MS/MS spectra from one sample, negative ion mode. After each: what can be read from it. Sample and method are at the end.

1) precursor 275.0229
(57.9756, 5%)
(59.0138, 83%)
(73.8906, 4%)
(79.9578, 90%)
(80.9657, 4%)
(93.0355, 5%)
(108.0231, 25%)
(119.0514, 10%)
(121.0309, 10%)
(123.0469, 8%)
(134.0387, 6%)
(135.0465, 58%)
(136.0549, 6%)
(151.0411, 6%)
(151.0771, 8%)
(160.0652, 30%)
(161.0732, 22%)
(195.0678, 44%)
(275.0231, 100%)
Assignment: [M-H]- of C10H12O7S; a weak lead is Dihydro-ferulic acid sulfate, COc1cc(CCC(=O)O)ccc1OS(=O)(=O)O or something close to it. This scan alone may not settle the call. Estimated probability 0.61. Elutes at 209 s. CE 53.
Peak assignments: m/z 59.0138 C2H3O2- | m/z 80.9657 HO3S- | m/z 93.0355 C6H5O- | m/z 119.0514 C8H7O- | m/z 135.0465 C8H7O2- | m/z 151.0411 C8H7O3- | m/z 151.0771 C9H11O2- | m/z 195.0678 C10H11O4- loss of SO3 | m/z 275.0231 precursor

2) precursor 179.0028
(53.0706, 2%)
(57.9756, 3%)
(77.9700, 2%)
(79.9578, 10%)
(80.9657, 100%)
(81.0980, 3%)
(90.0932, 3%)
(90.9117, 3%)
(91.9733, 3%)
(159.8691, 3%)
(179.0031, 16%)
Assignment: Reads as inorganic or metal-containing ion. Estimated probability 0.80. Elutes at 181 s. CE 53.

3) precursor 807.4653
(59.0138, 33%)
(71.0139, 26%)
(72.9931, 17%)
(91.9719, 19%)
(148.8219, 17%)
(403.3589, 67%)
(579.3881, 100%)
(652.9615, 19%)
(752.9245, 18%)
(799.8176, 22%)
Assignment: Not annotated. Elutes at 161 s. CE 53.

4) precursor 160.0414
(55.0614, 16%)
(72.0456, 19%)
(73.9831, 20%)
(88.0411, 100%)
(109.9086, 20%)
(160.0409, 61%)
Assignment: Unassigned. The spectrum may be mixed. Elutes at 105 s. CE 53.

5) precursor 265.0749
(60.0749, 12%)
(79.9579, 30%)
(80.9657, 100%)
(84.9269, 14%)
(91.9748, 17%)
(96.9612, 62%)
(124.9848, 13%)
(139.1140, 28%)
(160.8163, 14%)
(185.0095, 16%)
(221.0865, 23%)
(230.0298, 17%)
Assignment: Best ion formula, uncertain: C10H17O6S-. Estimated probability 0.79. Elutes at 109 s. CE 53.
Peak assignments: m/z 80.9657 HO3S- | m/z 96.9612 HO4S- | m/z 139.1140 C9H15O- | m/z 221.0865 C9H17O4S- loss of CO2

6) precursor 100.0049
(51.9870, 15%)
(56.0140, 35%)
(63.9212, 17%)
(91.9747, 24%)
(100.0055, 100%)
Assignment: Reads as inorganic or metal-containing ion. Estimated probability 0.65. Elutes at 213 s. CE 53.

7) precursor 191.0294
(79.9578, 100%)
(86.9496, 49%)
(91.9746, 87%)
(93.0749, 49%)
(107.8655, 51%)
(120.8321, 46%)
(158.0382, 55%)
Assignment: Reads as inorganic or metal-containing ion. Estimated probability 0.65. Elutes at 92 s. CE 53.

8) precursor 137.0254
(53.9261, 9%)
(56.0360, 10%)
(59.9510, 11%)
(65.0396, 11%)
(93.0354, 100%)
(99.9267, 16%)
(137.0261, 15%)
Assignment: Neutral losses: CO2 to 93.0354. Elutes at 262 s. CE 53.

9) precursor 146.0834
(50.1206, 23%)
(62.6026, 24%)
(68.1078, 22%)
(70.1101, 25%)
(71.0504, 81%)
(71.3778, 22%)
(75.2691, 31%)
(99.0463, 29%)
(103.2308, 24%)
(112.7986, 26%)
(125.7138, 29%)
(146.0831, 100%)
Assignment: Likely formula C6H13NO3 ([M-H]-, ion C6H12NO3-). Some main peaks are unassigned, so the spectrum may be mixed. Elutes at 109 s. CE 53.

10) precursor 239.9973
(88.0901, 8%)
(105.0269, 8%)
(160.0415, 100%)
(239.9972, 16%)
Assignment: Best ion formula, uncertain: C9H6NO5S-. This scan alone may not settle the call. Estimated probability 0.73. Elutes at 262 s. CE 53.
Peak assignments: m/z 160.0415 C9H6NO2- loss of SO3 | m/z 239.9972 precursor

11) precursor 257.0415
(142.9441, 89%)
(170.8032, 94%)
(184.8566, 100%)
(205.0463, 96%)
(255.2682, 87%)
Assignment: Reads as inorganic or metal-containing ion. Estimated probability 0.65. Elutes at 220 s. CE 53.

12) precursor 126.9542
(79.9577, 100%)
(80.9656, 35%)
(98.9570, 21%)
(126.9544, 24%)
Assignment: Reads as inorganic or metal-containing ion. This scan alone may not settle the call. Estimated probability 0.78. Elutes at 141 s. CE 53.

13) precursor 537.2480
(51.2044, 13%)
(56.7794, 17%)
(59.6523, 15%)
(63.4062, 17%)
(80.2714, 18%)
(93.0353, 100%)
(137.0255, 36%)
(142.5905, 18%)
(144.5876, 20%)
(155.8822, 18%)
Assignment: Best ion formula, uncertain: C31H37O8-. Some main peaks are unassigned, so the spectrum may be mixed. Elutes at 226 s. CE 53.

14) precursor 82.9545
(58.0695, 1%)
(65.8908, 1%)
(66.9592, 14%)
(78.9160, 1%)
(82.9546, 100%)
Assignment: Reads as inorganic or metal-containing ion. Estimated probability 0.65. Elutes at 171 s. CE 53.

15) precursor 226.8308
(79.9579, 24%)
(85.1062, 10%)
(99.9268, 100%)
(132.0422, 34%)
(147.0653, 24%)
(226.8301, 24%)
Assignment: Reads as inorganic or metal-containing ion. Estimated probability 0.80. Elutes at 200 s. CE 53.

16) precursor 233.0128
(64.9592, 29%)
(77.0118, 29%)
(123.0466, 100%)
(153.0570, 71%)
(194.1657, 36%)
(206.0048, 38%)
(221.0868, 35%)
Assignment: Composition C8H9O6S-; not identified further. This scan alone may not settle the call. Elutes at 187 s. CE 53.

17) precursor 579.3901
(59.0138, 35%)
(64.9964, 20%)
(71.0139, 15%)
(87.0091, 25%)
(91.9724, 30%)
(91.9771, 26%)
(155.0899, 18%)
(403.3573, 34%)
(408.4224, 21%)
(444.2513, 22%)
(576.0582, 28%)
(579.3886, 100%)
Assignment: Composition C33H55O8-; not identified further. This scan alone may not settle the call. Elutes at 184 s. CE 53.

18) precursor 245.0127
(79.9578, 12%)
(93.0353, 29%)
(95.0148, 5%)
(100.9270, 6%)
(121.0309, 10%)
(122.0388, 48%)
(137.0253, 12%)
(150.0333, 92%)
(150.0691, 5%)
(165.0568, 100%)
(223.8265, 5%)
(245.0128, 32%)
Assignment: Composition C9H9O6S-; not identified further. This scan alone may not settle the call. Estimated probability 0.95. Elutes at 92 s. CE 53.
Peak assignments: m/z 93.0353 C6H5O- | m/z 95.0148 C5H3O2- | m/z 137.0253 C7H5O3- | m/z 150.0333 C8H6O3-• | m/z 165.0568 C9H9O3- loss of SO3 | m/z 245.0128 precursor

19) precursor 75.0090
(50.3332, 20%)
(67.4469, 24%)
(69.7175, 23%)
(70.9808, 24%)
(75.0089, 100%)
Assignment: Best ion formula, uncertain: C2H3O3-. May be an in-source fragment. Elutes at 194 s. CE 53.

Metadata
Sample origin: Rattus norvegicus
Mass spectrometer: Thermo Q Exactive Orbitrap
Sample metadata: time: 3 weeks treatment; treatment: vehicle (saline); material: serum; health: control (group housed); chromatography: HILIC; SeQuant ZIC-HILIC (150 x 2.1mm,5um); group: Control
Data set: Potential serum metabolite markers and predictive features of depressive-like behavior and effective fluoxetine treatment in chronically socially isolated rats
